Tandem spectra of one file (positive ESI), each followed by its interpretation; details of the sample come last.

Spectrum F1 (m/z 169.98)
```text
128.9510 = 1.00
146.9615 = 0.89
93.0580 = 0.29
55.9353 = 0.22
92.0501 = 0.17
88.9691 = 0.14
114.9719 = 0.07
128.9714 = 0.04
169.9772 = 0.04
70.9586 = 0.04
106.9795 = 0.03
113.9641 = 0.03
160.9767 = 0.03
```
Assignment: Likely inorganic or metal-containing ion. Confidence 0.80. Eluted at 215 s.

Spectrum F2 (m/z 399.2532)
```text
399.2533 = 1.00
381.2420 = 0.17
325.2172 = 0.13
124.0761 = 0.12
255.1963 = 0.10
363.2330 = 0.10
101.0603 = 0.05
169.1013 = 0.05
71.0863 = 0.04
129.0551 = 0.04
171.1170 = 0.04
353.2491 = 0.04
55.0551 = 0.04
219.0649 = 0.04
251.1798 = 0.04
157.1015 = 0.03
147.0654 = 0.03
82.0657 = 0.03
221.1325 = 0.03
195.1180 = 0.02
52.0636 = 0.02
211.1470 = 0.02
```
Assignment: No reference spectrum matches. No confident formula. By mass alone: 171.1170 C13H15+, 169.1013 C13H13+, 157.1015 C12H13+, 147.0654 C6H11O4+, 129.0551 C6H9O3+, 124.0761 C7H10NO+, 101.0603 C5H9O2+, 82.0657 C5H8N+. Eluted at 216 s.

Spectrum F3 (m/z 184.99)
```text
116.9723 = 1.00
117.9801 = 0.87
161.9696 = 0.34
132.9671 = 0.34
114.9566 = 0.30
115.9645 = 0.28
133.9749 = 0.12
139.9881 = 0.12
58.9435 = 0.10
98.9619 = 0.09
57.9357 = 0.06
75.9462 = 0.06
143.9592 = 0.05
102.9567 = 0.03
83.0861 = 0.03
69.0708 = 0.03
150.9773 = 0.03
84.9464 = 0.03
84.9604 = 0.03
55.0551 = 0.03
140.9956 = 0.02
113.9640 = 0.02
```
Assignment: Likely inorganic or metal-containing ion. Confidence 0.80. Eluted at 219 s.

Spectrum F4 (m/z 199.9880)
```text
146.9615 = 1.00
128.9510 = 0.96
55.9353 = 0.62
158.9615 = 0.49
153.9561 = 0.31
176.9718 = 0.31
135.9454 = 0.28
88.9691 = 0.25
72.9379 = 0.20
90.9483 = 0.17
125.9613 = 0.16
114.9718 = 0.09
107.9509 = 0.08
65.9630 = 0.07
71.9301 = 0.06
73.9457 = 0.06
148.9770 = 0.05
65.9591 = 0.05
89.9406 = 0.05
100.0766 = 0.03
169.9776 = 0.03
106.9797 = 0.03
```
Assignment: Likely inorganic or metal-containing ion. Confidence 0.80. Eluted at 219 s.

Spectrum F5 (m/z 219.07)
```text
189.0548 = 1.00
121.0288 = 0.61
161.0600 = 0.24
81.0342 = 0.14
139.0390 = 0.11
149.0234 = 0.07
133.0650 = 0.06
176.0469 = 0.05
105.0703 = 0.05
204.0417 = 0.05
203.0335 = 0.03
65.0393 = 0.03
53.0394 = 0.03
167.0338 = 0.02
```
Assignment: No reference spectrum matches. No confident formula. Eluted at 220 s.

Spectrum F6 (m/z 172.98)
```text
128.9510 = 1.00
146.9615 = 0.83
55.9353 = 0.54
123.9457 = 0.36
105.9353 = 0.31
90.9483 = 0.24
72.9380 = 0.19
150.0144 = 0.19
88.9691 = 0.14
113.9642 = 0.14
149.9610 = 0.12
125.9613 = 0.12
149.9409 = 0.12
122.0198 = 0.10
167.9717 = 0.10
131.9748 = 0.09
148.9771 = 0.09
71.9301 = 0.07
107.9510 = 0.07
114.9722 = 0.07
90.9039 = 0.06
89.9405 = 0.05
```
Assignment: Likely inorganic or metal-containing ion. Confidence 0.80. Eluted at 220 s.

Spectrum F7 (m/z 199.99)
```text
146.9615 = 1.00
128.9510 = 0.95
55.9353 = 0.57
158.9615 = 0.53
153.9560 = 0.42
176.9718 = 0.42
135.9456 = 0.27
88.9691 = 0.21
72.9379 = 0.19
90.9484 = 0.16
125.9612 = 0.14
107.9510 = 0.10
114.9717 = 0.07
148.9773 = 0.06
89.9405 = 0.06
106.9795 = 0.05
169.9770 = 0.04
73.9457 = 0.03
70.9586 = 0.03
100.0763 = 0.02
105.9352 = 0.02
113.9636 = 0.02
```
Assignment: Likely inorganic or metal-containing ion. Confidence 0.80. Eluted at 221 s.

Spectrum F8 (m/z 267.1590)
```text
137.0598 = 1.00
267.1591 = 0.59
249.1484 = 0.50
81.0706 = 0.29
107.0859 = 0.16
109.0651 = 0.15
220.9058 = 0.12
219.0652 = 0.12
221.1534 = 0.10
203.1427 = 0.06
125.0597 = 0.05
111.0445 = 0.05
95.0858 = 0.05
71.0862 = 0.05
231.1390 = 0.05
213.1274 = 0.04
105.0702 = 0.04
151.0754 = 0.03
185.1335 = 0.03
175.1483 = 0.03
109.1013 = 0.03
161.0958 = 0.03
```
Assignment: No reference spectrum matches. No confident formula. By mass alone: 125.0597 C7H9O2+, 111.0445 C6H7O2+, 109.0651 C7H9O+, 107.0859 C8H11+, 95.0858 C7H11+. Eluted at 221 s.

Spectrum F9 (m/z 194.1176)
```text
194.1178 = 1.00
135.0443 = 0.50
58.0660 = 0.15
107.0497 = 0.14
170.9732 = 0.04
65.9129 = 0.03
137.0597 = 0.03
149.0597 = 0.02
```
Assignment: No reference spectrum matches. No confident formula. By mass alone: 107.0497 C7H7O+. Eluted at 223 s.

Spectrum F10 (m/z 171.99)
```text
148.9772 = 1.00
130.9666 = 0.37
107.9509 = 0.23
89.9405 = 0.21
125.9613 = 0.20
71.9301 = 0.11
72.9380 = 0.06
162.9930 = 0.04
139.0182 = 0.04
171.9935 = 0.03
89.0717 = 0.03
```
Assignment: Likely inorganic or metal-containing ion. Confidence 0.80. Eluted at 223 s.

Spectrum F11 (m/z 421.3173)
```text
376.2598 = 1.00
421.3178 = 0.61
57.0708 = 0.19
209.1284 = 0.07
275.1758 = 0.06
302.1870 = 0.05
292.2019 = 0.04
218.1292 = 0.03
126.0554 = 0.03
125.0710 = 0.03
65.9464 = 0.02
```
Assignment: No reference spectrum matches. No confident formula. Eluted at 224 s.

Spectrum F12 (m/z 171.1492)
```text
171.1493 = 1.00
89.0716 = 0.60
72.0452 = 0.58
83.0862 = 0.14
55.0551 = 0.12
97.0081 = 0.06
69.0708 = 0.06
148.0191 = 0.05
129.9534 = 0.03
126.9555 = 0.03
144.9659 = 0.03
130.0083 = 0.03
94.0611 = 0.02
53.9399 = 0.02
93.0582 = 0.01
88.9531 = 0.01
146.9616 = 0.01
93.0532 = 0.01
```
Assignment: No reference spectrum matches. No confident formula. By mass alone: 89.0716 C3H9N2O+, 83.0862 C6H11+. Eluted at 238 s.

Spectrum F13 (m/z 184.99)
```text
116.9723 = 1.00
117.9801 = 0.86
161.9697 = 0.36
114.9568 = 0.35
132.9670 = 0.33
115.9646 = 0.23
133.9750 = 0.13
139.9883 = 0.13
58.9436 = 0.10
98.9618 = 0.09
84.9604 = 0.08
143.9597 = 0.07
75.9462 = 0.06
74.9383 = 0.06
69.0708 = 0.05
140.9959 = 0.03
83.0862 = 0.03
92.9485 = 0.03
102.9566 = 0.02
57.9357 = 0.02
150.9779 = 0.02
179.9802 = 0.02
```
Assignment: Likely inorganic or metal-containing ion. Confidence 0.80. Eluted at 239 s.

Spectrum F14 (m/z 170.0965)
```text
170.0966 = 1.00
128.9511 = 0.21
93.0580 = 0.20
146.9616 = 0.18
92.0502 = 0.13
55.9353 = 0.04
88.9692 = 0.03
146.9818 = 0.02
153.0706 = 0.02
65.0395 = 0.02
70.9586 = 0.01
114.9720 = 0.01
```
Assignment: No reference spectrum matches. No confident formula. By mass alone: 153.0706 C12H9+, 92.0502 C6H6N+. Eluted at 240 s.

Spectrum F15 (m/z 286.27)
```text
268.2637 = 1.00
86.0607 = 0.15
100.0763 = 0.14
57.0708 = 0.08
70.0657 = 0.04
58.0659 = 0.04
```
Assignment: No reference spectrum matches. No confident formula. By mass alone: 86.0607 C4H8NO+. Eluted at 242 s.

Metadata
Source: Botrytis cinerea
MS platform: Q Exactive Plus
Preparation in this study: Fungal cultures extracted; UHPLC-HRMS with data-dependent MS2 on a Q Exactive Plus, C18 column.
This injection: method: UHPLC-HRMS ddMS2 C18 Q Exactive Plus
Data set: environmental fungi dataset 01
Keywords: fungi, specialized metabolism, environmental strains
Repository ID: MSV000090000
